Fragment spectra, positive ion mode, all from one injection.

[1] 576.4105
strong (>30%): 57.070 [C4H9+] 89.060 [C4H9O2+] 133.086 [C6H13O3+] 277.216 [C18H29O2+]
medium (5-30%): 87.044 [C4H7O2+] 90.977 121.065 [C8H9O+] 129.988 131.070 [C6H11O3+] 147.080 [C10H11O+] 158.964 165.091 [C10H13O2+] 177.112 [C8H17O4+] 209.117 [C12H17O3+] 226.952 233.190 [C16H25O+] 447.258 [C22H39O9+ (loss of C8H19N)] 559.381
Result: [M+NH4]+ of C30H54O9; best candidate, uncertain: Anapoe-X-114, CC(C)(C)CC(C)(C)c1ccc(OCCOCCOCCOCCOCCOCCOCCOCCO)cc1. Estimated probability 0.53. Retention time: 2.7 min.
Candidates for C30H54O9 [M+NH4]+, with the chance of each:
  Anapoe-X-114, CC(C)(C)CC(C)(C)c1ccc(OCCOCCOCCOCCOCCOCCOCCOCCO)cc1, p=53%
  CCCCCCCCc1ccc(OCCOCCOCCOCCOCCOCCOCCOCCO)cc1, p=11%
  none of these, p=36%

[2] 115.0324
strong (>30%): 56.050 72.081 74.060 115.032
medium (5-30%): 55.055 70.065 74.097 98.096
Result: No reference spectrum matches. No confident formula. Retention time: 2.7 min.

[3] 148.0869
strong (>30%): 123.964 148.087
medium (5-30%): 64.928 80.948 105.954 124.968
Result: Ion formula probably C8H10N3+. Another ion of the same compound would help confirm this. Some main peaks are unassigned, so the spectrum may be mixed. Retention time: 2.7 min.

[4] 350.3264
strong (>30%): 89.060 151.097 [C6H15O4+ (loss of C13H29N)]
medium (5-30%): 57.070 [C4H9+] 71.086 [C5H11+] 85.101 [C6H13+] 107.070 [C4H11O3+] 129.987 133.086 333.300 [C19H41O4+ (loss of NH3)]
Result: Tentatively 2-[2-(2-tridecoxyethoxy)ethoxy]ethanol, CCCCCCCCCCCCCOCCOCCOCCO or a related isomer (C19H40O4, [M+NH4]+). Likely class: Organooxygen compounds. Estimated probability 0.59. Retention time: 2.7 min.
Candidates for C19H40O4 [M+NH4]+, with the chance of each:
  2-[2-(2-tridecoxyethoxy)ethoxy]ethanol, CCCCCCCCCCCCCOCCOCCOCCO, p=59%
  2-[2-[2-(11-methyldodecoxy)ethoxy]ethoxy]ethanol, CC(C)CCCCCCCCCCOCCOCCOCCO, p=7%
  none of these, p=34%

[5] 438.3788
strong (>30%): 89.060 133.086 239.149 [C10H23O6+ (loss of C13H29N)]
medium (5-30%): 57.070 [C4H9+] 71.086 [C5H11+] 85.101 [C6H13+] 151.096 [C6H15O4+] 177.112 371.162 421.352 [C23H49O6+ (loss of NH3)]
weak (<5%): 80.948 195.123 [C8H19O5+]
Result: Ion C23H52NO6+, likely [M+NH4]+ of C23H48O6; structure open. Likely class: Organooxygen compounds. Estimated probability 0.88. Retention time: 2.7 min.
Candidates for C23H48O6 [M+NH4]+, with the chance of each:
  2-[2-[2-[2-(2-tridecoxyethoxy)ethoxy]ethoxy]ethoxy]ethanol, CCCCCCCCCCCCCOCCOCCOCCOCCOCCO, p=13%
  CCCCCCCCCCCC(C)OCCOCCOCCOCCOCCO (in silico), p=8%
  CCCCCCCC(CCCCC)OCCOCCOCCOCCOCCO, p=3%
  none of these, p=76%

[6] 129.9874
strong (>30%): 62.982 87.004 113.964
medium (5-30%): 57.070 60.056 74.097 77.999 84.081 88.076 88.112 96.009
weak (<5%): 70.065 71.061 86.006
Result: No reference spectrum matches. No confident formula. Retention time: 2.7 min.

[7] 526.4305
strong (>30%): 89.060 133.086
medium (5-30%): 57.070 [C4H9+] 71.086 [C5H11+] 85.101 [C6H13+] 177.113 327.202 [C14H31O8+ (loss of C13H29N)]
weak (<5%): 129.987 271.263 [C17H35O2+]
Result: Tentatively CCCCCCCCCCCCCOCCOCCOCCOCCOCCOCCOCCO or a related isomer (C27H56O8, [M+NH4]+). Likely class: Organooxygen compounds. Estimated probability 0.70. Retention time: 2.7 min.
Candidates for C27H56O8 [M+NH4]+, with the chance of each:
  CCCCCCCCCCCCCOCCOCCOCCOCCOCCOCCOCCO, p=70%
  CC(C)CCCCCCCCCCOCCOCCOCCOCCOCCOCCOCCO, p=4%
  none of these, p=26%

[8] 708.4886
strong (>30%): 57.070 [C4H9+ from *C(C)(C)C] 89.060 [C4H9O2+ from *CCOCCO] 133.086 [C6H13O3+ from *CCOCCOCCO]
medium (5-30%): 87.044 [C4H7O2+] 121.065 [C8H9O+] 131.071 [C6H11O3+] 177.112 [C8H17O4+ from *CCOCCOCCOCCO] 233.191 [C16H25O+ from *CCOc1ccc(C(C)(C)CC(C)(C)C)cc1] 277.216 [C18H29O2+ from *CCOCCOc1ccc(C(C)(C)CC(C)(C)C)cc1] 300.272
weak (<5%): 71.953 86.037 140.944 164.974 165.090 241.932 289.301 355.360
Result: [M+NH4]+ of C36H66O12, probably Octoxynol-11, CC(C)(C)CC(C)(C)c1ccc(OCCOCCOCCOCCOCCOCCOCCOCCOCCOCCOCCO)cc1. Likely class: Benzene and substituted derivatives. Estimated probability 0.75. Retention time: 2.7 min.
Candidates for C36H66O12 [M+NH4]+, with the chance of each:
  Octoxynol-11, CC(C)(C)CC(C)(C)c1ccc(OCCOCCOCCOCCOCCOCCOCCOCCOCCOCCOCCO)cc1, p=75%
  CCCCCCCCc1ccc(OCCOCCOCCOCCOCCOCCOCCOCCOCCOCCOCCO)cc1, p=3%
  none of these, p=22%

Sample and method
Instrument: Q Exactive
Method: C18 RP UHPLC positive, Q Exactive
Run type: blank
Data set: Neurogerm Core buffer-stored samples.
MassIVE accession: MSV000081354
